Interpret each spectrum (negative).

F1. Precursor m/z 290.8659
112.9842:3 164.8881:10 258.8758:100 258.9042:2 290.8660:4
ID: Reads as inorganic or metal-containing ion. A better scan would help confirm this. Observed at 29.9 min. CE 21.5.

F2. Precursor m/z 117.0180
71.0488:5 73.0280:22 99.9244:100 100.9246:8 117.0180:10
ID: Reads as inorganic or metal-containing ion. The spectrum may be mixed. Observed at 29.8 min. CE 21.5.

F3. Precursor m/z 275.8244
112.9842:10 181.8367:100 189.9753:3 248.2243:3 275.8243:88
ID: Reads as inorganic or metal-containing ion. A better scan would help confirm this. Observed at 29.8 min. CE 21.5.

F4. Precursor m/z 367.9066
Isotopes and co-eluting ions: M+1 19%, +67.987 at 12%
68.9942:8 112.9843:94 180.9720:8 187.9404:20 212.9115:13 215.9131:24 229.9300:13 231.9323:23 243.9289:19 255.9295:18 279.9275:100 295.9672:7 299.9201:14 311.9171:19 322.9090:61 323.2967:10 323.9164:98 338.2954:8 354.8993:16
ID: Reads as inorganic or metal-containing ion. Observed at 29.8 min. CE 21.5.

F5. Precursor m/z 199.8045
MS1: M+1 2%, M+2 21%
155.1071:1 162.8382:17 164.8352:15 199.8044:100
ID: Reads as inorganic or metal-containing ion. A better scan would help confirm this. Observed at 29.9 min. CE 21.5.

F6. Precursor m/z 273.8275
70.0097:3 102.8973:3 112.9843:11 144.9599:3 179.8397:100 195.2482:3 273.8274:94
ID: Reads as inorganic or metal-containing ion. Observed at 29.8 min. CE 21.5.

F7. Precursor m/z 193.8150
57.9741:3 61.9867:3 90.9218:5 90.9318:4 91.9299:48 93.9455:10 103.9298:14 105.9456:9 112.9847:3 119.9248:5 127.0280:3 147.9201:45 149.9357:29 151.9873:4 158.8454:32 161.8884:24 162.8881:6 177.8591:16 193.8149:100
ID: Reads as inorganic or metal-containing ion. The spectrum may be mixed. Observed at 29.8 min. CE 21.5.

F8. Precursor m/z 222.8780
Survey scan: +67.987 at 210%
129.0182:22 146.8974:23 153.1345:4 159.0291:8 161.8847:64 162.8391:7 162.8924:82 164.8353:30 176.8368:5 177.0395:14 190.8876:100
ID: Reads as inorganic or metal-containing ion. Observed at 29.8 min. CE 21.5.

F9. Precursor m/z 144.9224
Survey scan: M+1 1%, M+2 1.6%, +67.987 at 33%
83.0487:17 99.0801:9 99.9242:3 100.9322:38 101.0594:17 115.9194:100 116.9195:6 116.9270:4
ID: Reads as inorganic or metal-containing ion. Observed at 29.8 min. CE 21.5.

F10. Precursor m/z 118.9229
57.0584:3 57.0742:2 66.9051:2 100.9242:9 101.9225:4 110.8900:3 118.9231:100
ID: Reads as inorganic or metal-containing ion. The spectrum may be mixed. Observed at 29.8 min. CE 21.5.

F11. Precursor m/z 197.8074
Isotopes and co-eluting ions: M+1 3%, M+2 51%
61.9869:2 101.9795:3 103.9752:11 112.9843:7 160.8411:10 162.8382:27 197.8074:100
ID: Reads as inorganic or metal-containing ion. Observed at 29.8 min. CE 21.5.

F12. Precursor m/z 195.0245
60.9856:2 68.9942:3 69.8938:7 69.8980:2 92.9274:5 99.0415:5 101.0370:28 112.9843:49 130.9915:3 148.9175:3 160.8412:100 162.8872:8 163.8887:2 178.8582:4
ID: Reads as inorganic or metal-containing ion. The spectrum may be mixed. Observed at 29.8 min. CE 21.5.

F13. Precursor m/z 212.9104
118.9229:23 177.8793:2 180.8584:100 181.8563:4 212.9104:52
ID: Reads as inorganic or metal-containing ion. The spectrum may be mixed. Observed at 29.9 min. CE 21.5.

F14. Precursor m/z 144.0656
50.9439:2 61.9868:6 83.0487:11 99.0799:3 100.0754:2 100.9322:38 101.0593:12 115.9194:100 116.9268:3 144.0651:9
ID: Reads as inorganic or metal-containing ion. Observed at 29.8 min. CE 21.5.

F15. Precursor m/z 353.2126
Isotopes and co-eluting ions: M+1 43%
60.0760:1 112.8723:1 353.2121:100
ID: The ion is C23H29O3-. A better scan would help confirm this. Observed at 29.8 min. CE 21.5.

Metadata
Source: Solanum lycopersicum
Instrument: Thermo Q Exactive Plus Orbitrap
This injection: treatment: hypoxia (48 h waterlogging); method: C30 reversed phase, negative mode; strain: Moneymaker; extract: isopropanol/chloroform/methanol lipid extraction; material: roots; chromatography: Reversed phase; Thermo Accucore C30 (150 x 2.1mm,2.6um)
Project: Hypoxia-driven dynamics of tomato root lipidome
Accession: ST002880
